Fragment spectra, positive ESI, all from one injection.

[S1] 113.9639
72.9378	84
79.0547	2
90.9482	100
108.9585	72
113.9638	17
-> Probably not a sample metabolite as such: iron adduct ion, FeC2H4NO+. Confidence 0.97. tR 5.9 min.

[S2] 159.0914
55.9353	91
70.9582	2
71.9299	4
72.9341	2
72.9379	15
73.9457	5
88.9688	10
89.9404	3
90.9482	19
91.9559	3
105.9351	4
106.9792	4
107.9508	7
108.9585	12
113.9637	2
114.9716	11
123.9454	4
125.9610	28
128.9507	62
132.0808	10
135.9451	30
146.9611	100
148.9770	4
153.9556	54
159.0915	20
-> Likely inorganic or metal-containing ion. Confidence 0.80. tR 5.9 min.

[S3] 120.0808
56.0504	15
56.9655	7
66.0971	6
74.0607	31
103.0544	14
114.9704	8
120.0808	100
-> The ion is C8H10N+. A better scan would help confirm this. tR 5.9 min.

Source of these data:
Mass spectrometer: Q Exactive
Study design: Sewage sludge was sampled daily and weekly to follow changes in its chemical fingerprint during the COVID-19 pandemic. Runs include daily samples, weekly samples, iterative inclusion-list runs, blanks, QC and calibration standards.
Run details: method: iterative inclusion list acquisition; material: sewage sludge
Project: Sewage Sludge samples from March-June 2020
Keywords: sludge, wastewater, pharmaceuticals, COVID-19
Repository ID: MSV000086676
